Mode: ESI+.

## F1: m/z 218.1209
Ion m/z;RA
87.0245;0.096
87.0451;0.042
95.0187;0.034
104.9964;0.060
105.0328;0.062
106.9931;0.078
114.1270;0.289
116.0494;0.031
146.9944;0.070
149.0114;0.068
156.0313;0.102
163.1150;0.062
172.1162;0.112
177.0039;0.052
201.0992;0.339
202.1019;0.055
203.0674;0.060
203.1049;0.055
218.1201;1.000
Best ion formula, uncertain: C10H20NO2S+. The call may need more than this one scan. tR 4.7 min.

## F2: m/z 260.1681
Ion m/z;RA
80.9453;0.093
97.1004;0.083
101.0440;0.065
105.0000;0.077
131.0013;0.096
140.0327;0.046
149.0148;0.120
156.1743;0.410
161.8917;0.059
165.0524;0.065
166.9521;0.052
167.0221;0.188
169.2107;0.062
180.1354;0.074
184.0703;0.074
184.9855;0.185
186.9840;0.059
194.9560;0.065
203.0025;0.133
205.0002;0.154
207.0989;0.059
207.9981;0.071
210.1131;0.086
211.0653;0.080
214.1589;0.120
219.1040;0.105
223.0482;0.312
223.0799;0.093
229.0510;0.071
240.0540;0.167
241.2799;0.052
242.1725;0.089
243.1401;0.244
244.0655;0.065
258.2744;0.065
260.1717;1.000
By mass alone: 156.1743 C10H22N+, 97.1004 C7H13+. No formula scored well. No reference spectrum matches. tR 6.4 min.

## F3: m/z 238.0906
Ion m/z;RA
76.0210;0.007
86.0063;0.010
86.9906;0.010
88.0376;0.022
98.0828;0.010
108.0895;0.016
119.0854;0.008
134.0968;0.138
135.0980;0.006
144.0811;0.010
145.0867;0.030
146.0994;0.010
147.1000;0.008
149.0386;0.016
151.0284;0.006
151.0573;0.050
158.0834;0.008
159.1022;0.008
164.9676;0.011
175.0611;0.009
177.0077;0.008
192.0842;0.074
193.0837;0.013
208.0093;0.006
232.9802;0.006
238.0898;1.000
C12H16NO2S+; most likely C12H15NO2S as [M+H]+. No structure assigned. tR 4.5 min.
Peak formulas, by exact mass: m/z 238.0898 precursor | m/z 192.0842 C11H14NS+ (CH2O2 lost) | m/z 151.0573 C9H11S+ (C3H5NO2 lost) | m/z 144.0811 C10H10N+ (C2H6O2S lost) | m/z 134.0968 C9H12N+ | m/z 119.0854 C9H11+ | m/z 86.9906 C3H3OS+ | m/z 86.0063 C3H4NS+ | m/z 76.0210 C2H6NS+
Chance of each structure for C12H15NO2S [M+H]+: 2-(2,6-dimethylphenyl)-1,3-thiazolidine-4-carboxylic acid, Cc1cccc(C)c1C1NC(C(=O)O)CS1, p=0.06 | 2-(4-ethylphenyl)-1,3-thiazolidine-4-carboxylic acid, CCc1ccc(C2NC(C(=O)O)CS2)cc1, p=0.04 | 2-(3,5-dimethylphenyl)-1,3-thiazolidine-4-carboxylic acid, Cc1cc(C)cc(C2NC(C(=O)O)CS2)c1, p=0.04 | 2-(3,4-dimethylphenyl)-1,3-thiazolidine-4-carboxylic acid, Cc1ccc(C2NC(C(=O)O)CS2)cc1C, p=0.04 | something else, p=0.82

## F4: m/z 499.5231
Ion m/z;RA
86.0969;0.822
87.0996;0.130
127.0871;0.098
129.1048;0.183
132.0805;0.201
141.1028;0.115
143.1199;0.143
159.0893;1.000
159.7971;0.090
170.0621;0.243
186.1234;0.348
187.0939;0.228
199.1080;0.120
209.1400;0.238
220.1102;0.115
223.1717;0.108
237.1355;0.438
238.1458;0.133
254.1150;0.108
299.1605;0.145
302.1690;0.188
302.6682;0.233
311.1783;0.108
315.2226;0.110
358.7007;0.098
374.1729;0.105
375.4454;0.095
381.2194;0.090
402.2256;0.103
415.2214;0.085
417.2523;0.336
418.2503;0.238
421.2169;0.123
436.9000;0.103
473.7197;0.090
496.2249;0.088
By mass alone: 141.1028 C7H13N2O+, 132.0805 C9H10N+, 86.0969 C5H12N+. No formula scored well. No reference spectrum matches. tR 4.6 min.

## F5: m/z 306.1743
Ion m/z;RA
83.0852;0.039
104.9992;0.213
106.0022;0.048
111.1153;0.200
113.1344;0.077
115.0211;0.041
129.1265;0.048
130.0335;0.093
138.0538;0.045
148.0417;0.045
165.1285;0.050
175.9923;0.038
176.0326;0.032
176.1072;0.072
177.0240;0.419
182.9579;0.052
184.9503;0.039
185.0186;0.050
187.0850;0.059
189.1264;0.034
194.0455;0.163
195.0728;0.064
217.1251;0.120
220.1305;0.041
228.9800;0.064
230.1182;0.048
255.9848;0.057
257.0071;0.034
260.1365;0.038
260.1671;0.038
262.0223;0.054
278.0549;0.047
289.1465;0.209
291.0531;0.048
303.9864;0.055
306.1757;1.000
Precursor loses NH3 to 289.1465. By mass alone: 83.0852 C6H11+. No formula scored well. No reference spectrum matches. tR 5.9 min.

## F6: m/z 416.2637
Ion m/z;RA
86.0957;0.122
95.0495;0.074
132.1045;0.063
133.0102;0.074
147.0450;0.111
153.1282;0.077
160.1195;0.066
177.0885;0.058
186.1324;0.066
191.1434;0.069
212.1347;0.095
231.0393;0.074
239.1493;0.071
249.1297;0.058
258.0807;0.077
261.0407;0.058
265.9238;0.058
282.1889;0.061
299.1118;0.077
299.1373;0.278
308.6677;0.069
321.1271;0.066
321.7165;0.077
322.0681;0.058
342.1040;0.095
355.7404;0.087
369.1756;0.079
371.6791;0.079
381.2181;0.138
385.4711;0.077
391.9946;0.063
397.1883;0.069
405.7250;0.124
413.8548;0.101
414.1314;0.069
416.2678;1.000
By mass alone: 153.1282 C10H17O+, 86.0957 C5H12N+. No formula scored well. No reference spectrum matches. tR 4.3 min.

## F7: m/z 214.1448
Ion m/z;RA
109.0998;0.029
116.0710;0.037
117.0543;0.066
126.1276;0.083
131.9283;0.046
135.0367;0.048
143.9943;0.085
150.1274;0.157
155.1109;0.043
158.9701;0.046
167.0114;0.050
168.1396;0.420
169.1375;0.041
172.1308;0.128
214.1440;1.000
Best ion formula, uncertain: C11H20NO3+. tR 5.3 min.

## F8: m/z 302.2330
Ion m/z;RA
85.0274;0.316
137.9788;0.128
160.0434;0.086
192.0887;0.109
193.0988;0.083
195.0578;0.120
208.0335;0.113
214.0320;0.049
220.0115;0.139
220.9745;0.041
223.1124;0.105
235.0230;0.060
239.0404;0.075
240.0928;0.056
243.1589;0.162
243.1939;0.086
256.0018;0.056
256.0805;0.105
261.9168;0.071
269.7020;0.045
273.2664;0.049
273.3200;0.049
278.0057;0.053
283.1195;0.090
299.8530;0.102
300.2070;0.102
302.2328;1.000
Best ion formula, uncertain: C16H32NO4+. tR 5.8 min.

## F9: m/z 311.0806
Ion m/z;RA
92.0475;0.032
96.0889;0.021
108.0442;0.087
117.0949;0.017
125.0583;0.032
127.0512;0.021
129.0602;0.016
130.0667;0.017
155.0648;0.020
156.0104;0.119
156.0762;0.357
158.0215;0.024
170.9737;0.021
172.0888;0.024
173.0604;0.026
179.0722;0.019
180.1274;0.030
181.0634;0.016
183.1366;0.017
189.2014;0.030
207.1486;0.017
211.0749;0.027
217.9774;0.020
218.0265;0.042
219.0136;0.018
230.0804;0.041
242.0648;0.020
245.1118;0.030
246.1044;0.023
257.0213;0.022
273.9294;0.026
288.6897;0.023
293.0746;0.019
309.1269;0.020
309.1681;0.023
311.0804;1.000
Tentatively Sulfadimethoxine, COc1cc(NS(=O)(=O)c2ccc(N)cc2)nc(OC)n1 (C12H14N4O4S, [M+H]+). Likely class: Benzene and substituted derivatives. tR 4.8 min.
Peak formulas, by exact mass: m/z 311.0804 precursor | m/z 230.0804 C11H10N4O2+• | m/z 218.0265 C11H8NO2S+ (CH7N3O2 lost) | m/z 156.0762 C6H10N3O2+ | m/z 155.0648 C7H11N2S+ | m/z 127.0512 C5H7N2O2+ | m/z 108.0442 C6H6NO+
Chance of each structure for C12H14N4O4S [M+H]+: Sulfadimethoxine, COc1cc(NS(=O)(=O)c2ccc(N)cc2)nc(OC)n1, p=0.56 | Sulfadoxine, COc1ncnc(NS(=O)(=O)c2ccc(N)cc2)c1OC, p=0.15 | sulphamoprine, COc1cc(OC)nc(NS(=O)(=O)c2ccc(N)cc2)n1, p=0.10 | something else, p=0.19

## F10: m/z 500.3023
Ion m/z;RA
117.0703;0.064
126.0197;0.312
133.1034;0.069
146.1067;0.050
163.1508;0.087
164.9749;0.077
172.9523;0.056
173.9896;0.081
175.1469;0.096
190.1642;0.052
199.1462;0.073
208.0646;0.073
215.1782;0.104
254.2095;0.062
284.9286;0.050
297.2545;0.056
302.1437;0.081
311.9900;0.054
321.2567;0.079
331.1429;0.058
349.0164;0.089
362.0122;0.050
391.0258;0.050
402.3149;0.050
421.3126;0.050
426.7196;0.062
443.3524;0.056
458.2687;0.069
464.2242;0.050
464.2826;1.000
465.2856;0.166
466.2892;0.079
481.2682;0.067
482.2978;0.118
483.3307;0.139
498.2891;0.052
Tentatively Taurodeoxycholic acid, CC(CCC(=O)NCCS(=O)(=O)O)C1CCC2C3CCC4CC(O)CCC4(C)C3CC(O)C12C or a related isomer (C26H45NO6S, [M+H]+). tR 6.2 min.
Peak formulas, by exact mass: m/z 464.2826 C26H42NO4S+ (2 H2O lost) | m/z 321.2567 C24H33+ | m/z 302.1437 C14H24NO4S+ | m/z 215.1782 C16H23+ | m/z 208.0646 C7H14NO4S+ | m/z 133.1034 C7H17S+ | m/z 126.0197 C5H4NO3+ | m/z 117.0703 C9H9+
Chance of each structure for C26H45NO6S [M+H]+: Taurodeoxycholic acid, CC(CCC(=O)NCCS(=O)(=O)O)C1CCC2C3CCC4CC(O)CCC4(C)C3CC(O)C12C, p=0.36 | Taurochenodeoxycholic acid, CC(CCC(=O)NCCS(=O)(=O)O)C1CCC2C3C(O)CC4CC(O)CCC4(C)C3CCC12C, p=0.07 | CC(CCC(=O)NCCS(=O)(=O)O)C1CCC2C3C(O)CC4C(O)CCCC4(C)C3CCC12C, p=0.06 | CC(CCC(=O)NCCS(=O)(=O)O)C1CCC2C1C(C)CC1C2C(O)CC2CC(O)CCC21C, p=0.04 | something else, p=0.47

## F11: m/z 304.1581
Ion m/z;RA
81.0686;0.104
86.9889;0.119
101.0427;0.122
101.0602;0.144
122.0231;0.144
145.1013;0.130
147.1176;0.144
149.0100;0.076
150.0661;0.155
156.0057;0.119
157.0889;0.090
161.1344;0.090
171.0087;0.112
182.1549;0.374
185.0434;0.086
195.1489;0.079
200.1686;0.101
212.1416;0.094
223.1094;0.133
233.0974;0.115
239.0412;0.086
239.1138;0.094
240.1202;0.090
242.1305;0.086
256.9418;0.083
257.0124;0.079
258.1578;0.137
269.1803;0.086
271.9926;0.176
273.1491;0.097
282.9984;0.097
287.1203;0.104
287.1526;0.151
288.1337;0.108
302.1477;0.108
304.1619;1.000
By mass alone: 147.1176 C11H15+, 145.1013 C11H13+, 101.0602 C5H9O2+. No formula scored well. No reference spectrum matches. tR 4.8 min.

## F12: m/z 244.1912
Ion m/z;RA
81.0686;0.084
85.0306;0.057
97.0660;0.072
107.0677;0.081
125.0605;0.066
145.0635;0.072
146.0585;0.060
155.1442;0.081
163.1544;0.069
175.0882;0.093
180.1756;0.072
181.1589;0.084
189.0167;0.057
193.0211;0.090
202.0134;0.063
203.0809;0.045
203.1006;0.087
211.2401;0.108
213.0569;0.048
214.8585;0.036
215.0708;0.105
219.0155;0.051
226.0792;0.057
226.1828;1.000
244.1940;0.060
Ion formula C13H26NO3+; adduct and structure open. tR 5.8 min.

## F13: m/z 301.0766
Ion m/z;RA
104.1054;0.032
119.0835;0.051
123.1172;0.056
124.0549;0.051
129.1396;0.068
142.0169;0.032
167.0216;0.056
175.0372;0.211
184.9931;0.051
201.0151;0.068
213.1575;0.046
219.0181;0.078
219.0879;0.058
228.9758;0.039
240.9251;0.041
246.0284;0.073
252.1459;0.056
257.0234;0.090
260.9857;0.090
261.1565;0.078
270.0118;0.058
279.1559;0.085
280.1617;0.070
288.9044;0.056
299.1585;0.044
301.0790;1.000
By mass alone: 123.1172 C9H15+. No formula scored well. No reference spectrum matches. tR 6.3 min.

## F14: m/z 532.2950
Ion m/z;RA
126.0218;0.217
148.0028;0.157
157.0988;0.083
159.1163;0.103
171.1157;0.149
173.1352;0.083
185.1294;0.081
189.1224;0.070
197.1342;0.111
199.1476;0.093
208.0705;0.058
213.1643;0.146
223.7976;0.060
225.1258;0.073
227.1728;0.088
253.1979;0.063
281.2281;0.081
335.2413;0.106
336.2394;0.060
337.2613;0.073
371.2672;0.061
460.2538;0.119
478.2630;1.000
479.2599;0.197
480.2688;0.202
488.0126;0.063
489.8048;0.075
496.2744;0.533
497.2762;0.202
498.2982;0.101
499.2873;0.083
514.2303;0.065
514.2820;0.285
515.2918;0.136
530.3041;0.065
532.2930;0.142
Tentatively CC(CC(O)C(=O)NCCS(=O)(=O)O)C1CCC2C3C(O)CC4CC(O)CCC4(C)C3CC(O)C12C or a related isomer (C26H45NO8S, [M+H]+). tR 5.3 min.
Peak formulas, by exact mass: m/z 532.2930 precursor | m/z 515.2918 C26H45NO7S+• | m/z 514.2820 C26H44NO7S+ (H2O lost) | m/z 496.2744 C26H42NO6S+ (2 H2O lost) | m/z 478.2630 C26H40NO5S+ (3 H2O lost) | m/z 460.2538 C26H38NO4S+ (H8O4 lost) | m/z 336.2394 C16H34NO6+ | m/z 253.1979 C16H29S+ | m/z 213.1643 C16H21+ | m/z 199.1476 C15H19+ | m/z 173.1352 C10H21S+ | m/z 171.1157 C13H15+ | m/z 159.1163 C12H15+ | m/z 126.0218 C2H8NO3S+
Chance of each structure for C26H45NO8S [M+H]+: CC(CC(O)C(=O)NCCS(=O)(=O)O)C1CCC2C3C(O)CC4CC(O)CCC4(C)C3CC(O)C12C, p=0.19 | CC(CC(O)C(=O)NCCS(=O)(=O)O)C1CC(O)C2C3C(O)CC4CC(O)CCC4(C)C3CCC12C, p=0.03 | something else, p=0.78

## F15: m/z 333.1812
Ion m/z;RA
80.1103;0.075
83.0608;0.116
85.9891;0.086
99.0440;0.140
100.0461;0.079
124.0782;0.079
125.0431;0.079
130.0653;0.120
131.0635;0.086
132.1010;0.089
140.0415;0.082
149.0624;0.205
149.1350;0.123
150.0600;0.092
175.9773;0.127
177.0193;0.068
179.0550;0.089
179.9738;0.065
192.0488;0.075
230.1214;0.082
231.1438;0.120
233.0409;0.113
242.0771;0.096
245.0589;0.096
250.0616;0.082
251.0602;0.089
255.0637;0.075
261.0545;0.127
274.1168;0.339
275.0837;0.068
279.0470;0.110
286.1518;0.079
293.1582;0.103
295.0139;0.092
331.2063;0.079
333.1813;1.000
Best ion formula, uncertain: C18H25N2O4+. The call may need more than this one scan. tR 4.3 min.

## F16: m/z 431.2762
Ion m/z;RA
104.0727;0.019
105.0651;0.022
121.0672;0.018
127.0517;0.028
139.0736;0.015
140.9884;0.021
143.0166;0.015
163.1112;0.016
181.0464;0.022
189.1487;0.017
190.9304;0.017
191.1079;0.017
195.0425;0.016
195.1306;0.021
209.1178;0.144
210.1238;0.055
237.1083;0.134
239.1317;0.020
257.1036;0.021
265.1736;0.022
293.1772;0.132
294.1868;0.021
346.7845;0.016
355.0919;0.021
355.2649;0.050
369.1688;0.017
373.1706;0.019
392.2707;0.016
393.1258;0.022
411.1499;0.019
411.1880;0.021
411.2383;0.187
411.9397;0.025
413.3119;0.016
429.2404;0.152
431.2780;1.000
Best ion formula, uncertain: C26H39O5+. A better scan would help confirm this. tR 6.3 min.

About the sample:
Species: Mus musculus
Instrument: maXis
Study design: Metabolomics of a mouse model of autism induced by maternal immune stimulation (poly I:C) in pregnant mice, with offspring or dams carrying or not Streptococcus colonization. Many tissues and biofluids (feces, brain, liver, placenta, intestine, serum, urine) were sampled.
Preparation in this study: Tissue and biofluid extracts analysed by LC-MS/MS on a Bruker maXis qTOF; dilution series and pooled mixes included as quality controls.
Material: fetal liver
Treatment: poly I:C, Streptococcus
Study: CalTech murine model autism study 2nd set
